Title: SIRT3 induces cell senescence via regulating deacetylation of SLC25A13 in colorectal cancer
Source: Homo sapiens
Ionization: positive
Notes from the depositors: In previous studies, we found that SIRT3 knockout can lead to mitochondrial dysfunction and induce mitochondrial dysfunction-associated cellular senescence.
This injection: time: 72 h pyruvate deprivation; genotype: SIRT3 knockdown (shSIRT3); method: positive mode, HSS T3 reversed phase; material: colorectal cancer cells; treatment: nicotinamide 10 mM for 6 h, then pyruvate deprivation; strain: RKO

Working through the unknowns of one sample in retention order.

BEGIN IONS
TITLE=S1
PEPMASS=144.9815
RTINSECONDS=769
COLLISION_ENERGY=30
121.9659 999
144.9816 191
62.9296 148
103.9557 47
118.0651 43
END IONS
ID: Reads as inorganic or metal-containing ion. A better scan would help confirm this. Estimated probability 0.78.

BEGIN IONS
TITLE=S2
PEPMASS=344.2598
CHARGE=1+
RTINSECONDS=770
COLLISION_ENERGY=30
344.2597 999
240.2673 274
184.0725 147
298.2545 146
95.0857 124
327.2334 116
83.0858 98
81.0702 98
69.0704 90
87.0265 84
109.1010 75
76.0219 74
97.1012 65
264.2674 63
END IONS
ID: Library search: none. Formula: undetermined. Neutral losses: NH3 to 327.2334, CH2O2 to 298.2545. Low-mass fragments fit 109.1010 C8H13+, 97.1012 C7H13+, 95.0857 C7H11+, 83.0858 C6H11+, 81.0702 C6H9+, 69.0704 C5H9+.

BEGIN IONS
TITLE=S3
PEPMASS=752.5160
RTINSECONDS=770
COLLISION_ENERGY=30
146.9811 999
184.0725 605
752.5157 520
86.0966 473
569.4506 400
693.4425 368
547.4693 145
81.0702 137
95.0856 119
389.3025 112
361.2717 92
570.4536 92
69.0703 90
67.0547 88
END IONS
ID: Likely formula C40H76NO8P ([M+Na]+, ion C40H76NNaO8P+). Class: Glycerophospholipids. Estimated probability 0.86.
Peak assignments: 752.5157: precursor; 389.3025: C23H42NaO3+; 361.2717: C21H38NaO3+; 146.9811: C2H5NaO4P+; 95.0856: C7H11+; 86.0966: C5H12N+; 81.0702: C6H9+; 69.0703: C5H9+; 67.0547: C5H7+

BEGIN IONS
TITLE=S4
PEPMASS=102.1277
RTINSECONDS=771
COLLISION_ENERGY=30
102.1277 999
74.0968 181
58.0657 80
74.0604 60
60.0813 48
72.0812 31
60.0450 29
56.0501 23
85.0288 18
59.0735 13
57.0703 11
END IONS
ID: [M+H]+ of C6H15N, probably Triethylamine, CCN(CC)CC. Class: Organonitrogen compounds. Estimated probability 0.73.
Peak assignments: 102.1277: precursor; 74.0968: C4H12N+; 72.0812: C4H10N+; 60.0813: C3H10N+; 58.0657: C3H8N+; 57.0703: C4H9+
Ranked candidates for C6H15N [M+H]+: Triethylamine, CCN(CC)CC: 0.73; not listed: 0.27

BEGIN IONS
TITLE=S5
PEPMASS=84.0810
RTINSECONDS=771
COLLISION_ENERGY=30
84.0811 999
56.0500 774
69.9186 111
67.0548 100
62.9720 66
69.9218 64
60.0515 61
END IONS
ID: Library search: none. Formula: undetermined. Neutral losses: C2H4 to 56.0500. Low-mass fragments fit 56.0500 C3H6N+. The spectrum may be mixed.

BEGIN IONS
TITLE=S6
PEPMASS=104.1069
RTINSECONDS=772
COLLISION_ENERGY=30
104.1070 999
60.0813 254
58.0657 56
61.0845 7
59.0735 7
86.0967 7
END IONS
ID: [M]+ of C5H14NO; a weak lead is Choline, C[N+](C)(C)CCO or something close to it. Estimated probability 0.62.
Peak assignments: 104.1070: precursor; 60.0813: C3H10N+; 58.0657: C3H8N+
Ranked candidates for C5H14NO [M]+: Choline, C[N+](C)(C)CCO: 0.47; not listed: 0.53

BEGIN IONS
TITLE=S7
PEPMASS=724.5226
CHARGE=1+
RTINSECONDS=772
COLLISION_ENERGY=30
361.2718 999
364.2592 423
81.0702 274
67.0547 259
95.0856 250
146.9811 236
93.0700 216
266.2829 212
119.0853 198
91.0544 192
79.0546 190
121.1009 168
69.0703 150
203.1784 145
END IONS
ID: Composition C41H75NO7P+; not identified further. Class: Glycerophospholipids. Estimated probability 1.00.
Peak assignments: 364.2592: C18H39NO4P+; 266.2829: C18H36N+; 203.1784: C15H23+; 121.1009: C9H13+; 119.0853: C9H11+; 95.0856: C7H11+; 93.0700: C7H9+; 91.0544: C7H7+; 81.0702: C6H9+; 79.0546: C6H7+; 69.0703: C5H9+; 67.0547: C5H7+

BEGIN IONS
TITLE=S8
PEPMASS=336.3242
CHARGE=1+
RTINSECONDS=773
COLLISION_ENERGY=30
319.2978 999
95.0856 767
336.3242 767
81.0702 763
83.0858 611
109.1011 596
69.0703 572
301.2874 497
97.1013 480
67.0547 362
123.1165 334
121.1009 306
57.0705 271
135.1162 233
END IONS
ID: Composition C22H42NO+; not identified further. Estimated probability 0.99.
Peak assignments: 336.3242: precursor; 135.1162: C10H15+; 123.1165: C9H15+; 121.1009: C9H13+; 109.1011: C8H13+; 97.1013: C7H13+; 95.0856: C7H11+; 83.0858: C6H11+; 81.0702: C6H9+; 69.0703: C5H9+; 67.0547: C5H7+; 57.0705: C4H9+

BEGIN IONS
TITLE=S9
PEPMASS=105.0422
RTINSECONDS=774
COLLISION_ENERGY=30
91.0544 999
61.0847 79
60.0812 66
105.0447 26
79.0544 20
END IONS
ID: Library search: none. Formula: undetermined.

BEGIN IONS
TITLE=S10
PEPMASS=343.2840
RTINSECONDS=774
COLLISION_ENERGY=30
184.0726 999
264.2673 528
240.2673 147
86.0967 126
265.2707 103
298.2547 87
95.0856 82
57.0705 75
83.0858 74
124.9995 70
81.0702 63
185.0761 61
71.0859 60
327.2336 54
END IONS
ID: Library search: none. Formula: undetermined. Low-mass fragments fit 95.0856 C7H11+, 86.0967 C5H12N+, 83.0858 C6H11+, 81.0702 C6H9+, 71.0859 C5H11+.

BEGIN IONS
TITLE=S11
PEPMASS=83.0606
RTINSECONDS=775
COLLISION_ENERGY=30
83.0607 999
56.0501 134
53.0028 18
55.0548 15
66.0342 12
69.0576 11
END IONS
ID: Likely formula C4H6N2 ([M+H]+, ion C4H7N2+). Estimated probability 0.73.
Peak assignments: 83.0607: precursor; 66.0342: C4H4N+; 56.0501: C3H6N+
Ranked candidates for C4H6N2 [M+H]+: Fomepizole, Cc1cn[nH]c1: 0.23; 4-methylimidazole, Cc1cnc[nH]1: 0.06; 1-Methylimidazole, Cn1ccnc1: 0.05; 2-Methylimidazole, Cc1ncc[nH]1: 0.04; not listed: 0.62

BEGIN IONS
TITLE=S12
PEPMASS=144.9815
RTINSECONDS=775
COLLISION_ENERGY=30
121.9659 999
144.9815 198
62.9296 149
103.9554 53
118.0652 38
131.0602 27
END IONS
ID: Reads as inorganic or metal-containing ion. Estimated probability 0.80.

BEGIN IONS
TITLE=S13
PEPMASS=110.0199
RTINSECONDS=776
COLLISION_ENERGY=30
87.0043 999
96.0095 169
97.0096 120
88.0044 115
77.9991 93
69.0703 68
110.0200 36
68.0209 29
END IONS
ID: Probably not a sample metabolite as such: magnesium adduct ion, MgC2H4N3O+. A better scan would help confirm this. Estimated probability 0.90.

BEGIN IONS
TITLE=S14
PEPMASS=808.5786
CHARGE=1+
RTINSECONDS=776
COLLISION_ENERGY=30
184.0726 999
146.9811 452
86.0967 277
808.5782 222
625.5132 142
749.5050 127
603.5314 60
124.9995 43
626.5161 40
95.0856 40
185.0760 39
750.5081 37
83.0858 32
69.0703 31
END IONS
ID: Ion formula probably C44H84NNaO8P+. Estimated probability 0.52.
Peak assignments: 808.5782: precursor; 603.5314: C37H72NaO4+; 146.9811: C2H5NaO4P+; 86.0967: C5H12N+

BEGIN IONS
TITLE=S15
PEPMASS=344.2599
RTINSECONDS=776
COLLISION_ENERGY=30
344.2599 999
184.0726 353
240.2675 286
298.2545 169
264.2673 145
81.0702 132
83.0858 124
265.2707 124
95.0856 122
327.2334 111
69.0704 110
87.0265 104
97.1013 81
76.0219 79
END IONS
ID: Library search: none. Formula: undetermined. Low-mass fragments fit 97.1013 C7H13+, 95.0856 C7H11+, 83.0858 C6H11+, 81.0702 C6H9+, 69.0704 C5H9+.

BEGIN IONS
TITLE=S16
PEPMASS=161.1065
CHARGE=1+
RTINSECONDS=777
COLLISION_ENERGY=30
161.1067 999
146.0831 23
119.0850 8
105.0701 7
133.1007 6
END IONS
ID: Likely formula C10H12N2 ([M+H]+, ion C10H13N2+). Estimated probability 0.71.
Peak assignments: 161.1067: precursor; 146.0831: C9H10N2+•; 119.0850: C9H11+; 105.0701: C8H9+
Ranked candidates: 3-methyl-6-propan-2-ylpyrrolo[3,4-c]pyrrole, CC1=C2C=NC(C(C)C)=C2C=N1 as [M+H]+: 0.11; Cc1ccc2c(C)[n+](C)ccn12 as [M]+: 0.04; 2,2-dimethylpyrido[1,2-a]pyrimidine, CC1(C)C=CN2C=CC=CC2=N1 as [M+H]+: 0.03; not listed: 0.82

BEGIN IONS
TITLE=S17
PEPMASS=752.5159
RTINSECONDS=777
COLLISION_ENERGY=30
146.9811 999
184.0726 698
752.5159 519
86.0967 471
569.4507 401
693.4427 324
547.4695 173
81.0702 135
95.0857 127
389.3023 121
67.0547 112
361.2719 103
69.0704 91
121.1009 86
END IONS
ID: Likely formula C40H76NO8P ([M+Na]+, ion C40H76NNaO8P+). Estimated probability 0.86.
Peak assignments: 752.5159: precursor; 389.3023: C23H42NaO3+; 146.9811: C2H5NaO4P+; 121.1009: C9H13+; 95.0857: C7H11+; 86.0967: C5H12N+; 81.0702: C6H9+; 69.0704: C5H9+; 67.0547: C5H7+

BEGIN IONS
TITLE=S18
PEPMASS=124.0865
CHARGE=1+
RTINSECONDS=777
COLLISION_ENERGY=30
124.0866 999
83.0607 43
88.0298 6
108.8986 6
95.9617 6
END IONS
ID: Ion formula probably C6H10N3+. Estimated probability 0.72.
Peak assignments: 124.0866: precursor; 83.0607: C4H7N2+

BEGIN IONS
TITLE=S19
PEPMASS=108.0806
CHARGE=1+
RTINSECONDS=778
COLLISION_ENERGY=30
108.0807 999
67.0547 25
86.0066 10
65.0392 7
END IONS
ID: Ion formula probably C7H10N+. Estimated probability 0.55.
Peak assignments: 108.0807: precursor; 67.0547: C5H7+; 65.0392: C5H5+

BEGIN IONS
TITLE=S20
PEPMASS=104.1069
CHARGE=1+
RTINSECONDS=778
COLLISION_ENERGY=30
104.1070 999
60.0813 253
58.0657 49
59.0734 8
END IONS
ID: [M]+ of C5H14NO; a weak lead is Choline, C[N+](C)(C)CCO or something close to it. Estimated probability 0.62.
Peak assignments: 104.1070: precursor; 60.0813: C3H10N+; 58.0657: C3H8N+
Ranked candidates for C5H14NO [M]+: Choline, C[N+](C)(C)CCO: 0.47; not listed: 0.53

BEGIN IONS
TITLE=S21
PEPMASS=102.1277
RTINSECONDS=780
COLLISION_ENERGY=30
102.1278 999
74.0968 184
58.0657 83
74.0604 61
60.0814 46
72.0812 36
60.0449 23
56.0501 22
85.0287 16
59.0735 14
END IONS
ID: [M+H]+ of C6H15N, probably Triethylamine, CCN(CC)CC. Estimated probability 0.74.
Peak assignments: 102.1278: precursor; 74.0968: C4H12N+; 72.0812: C4H10N+; 60.0814: C3H10N+; 58.0657: C3H8N+
Ranked candidates for C6H15N [M+H]+: Triethylamine, CCN(CC)CC: 0.74; not listed: 0.26

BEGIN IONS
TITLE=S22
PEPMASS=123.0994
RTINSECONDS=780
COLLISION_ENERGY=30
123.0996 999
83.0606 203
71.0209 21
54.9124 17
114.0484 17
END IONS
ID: Ion formula probably C8H12N+. What was isolated is the M+1 isotope of that ion. The spectrum may be mixed.

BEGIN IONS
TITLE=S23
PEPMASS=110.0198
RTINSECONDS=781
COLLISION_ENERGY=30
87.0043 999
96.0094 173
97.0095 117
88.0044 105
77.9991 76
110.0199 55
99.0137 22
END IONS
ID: Probably not a sample metabolite as such: magnesium adduct ion, MgC2H4N3O+. A better scan would help confirm this. Estimated probability 0.90.

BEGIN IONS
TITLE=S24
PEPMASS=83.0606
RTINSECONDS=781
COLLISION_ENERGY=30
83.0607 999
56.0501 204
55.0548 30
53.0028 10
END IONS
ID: Likely formula C4H6N2 ([M+H]+, ion C4H7N2+). Estimated probability 0.73.
Peak assignments: 83.0607: precursor; 56.0501: C3H6N+
Ranked candidates for C4H6N2 [M+H]+: Fomepizole, Cc1cn[nH]c1: 0.23; 4-methylimidazole, Cc1cnc[nH]1: 0.06; 1-Methylimidazole, Cn1ccnc1: 0.05; 2-Methylimidazole, Cc1ncc[nH]1: 0.04; not listed: 0.62

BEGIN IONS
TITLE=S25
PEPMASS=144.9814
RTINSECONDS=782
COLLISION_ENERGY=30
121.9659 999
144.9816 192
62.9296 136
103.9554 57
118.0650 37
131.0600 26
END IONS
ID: Reads as inorganic or metal-containing ion. Estimated probability 0.80.

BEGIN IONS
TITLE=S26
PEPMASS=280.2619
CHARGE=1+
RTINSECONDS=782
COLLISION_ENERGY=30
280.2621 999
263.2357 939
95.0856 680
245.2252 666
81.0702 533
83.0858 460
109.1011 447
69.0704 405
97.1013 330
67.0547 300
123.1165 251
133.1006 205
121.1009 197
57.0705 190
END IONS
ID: Composition C18H34NO+; not identified further. Estimated probability 1.00.
Peak assignments: 280.2621: precursor; 263.2357: C18H31O+; 245.2252: C18H29+; 133.1006: C10H13+; 123.1165: C9H15+; 121.1009: C9H13+; 109.1011: C8H13+; 97.1013: C7H13+; 95.0856: C7H11+; 83.0858: C6H11+; 81.0702: C6H9+; 69.0704: C5H9+; 67.0547: C5H7+; 57.0705: C4H9+

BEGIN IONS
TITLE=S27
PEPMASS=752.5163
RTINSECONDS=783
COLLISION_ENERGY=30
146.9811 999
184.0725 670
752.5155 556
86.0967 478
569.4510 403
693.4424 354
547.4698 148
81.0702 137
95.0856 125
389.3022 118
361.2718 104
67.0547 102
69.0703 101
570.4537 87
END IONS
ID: Likely formula C40H76NO8P ([M+Na]+, ion C40H76NNaO8P+). Estimated probability 0.86.
Peak assignments: 752.5155: precursor; 389.3022: C23H42NaO3+; 361.2718: C21H38NaO3+; 146.9811: C2H5NaO4P+; 95.0856: C7H11+; 86.0967: C5H12N+; 81.0702: C6H9+; 69.0703: C5H9+; 67.0547: C5H7+

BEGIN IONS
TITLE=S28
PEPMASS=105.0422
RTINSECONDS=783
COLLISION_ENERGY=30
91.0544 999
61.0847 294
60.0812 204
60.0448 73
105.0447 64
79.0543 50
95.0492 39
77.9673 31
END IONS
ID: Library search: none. Formula: undetermined. Low-mass fragments fit 60.0448 C2H6NO+.

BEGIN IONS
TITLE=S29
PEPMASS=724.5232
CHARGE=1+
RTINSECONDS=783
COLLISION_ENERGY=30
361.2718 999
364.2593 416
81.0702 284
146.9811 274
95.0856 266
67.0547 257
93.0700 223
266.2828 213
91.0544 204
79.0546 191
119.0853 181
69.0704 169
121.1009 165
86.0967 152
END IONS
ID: A weak lead: PE O-36:5, C41H74NO7P, [M+H]+. Estimated probability 0.51.
Peak assignments: 364.2593: C18H39NO4P+; 361.2718: C23H37O3+; 121.1009: C9H13+; 119.0853: C9H11+; 95.0856: C7H11+; 93.0700: C7H9+; 91.0544: C7H7+; 86.0967: C5H12N+; 81.0702: C6H9+; 79.0546: C6H7+; 69.0704: C5H9+; 67.0547: C5H7+
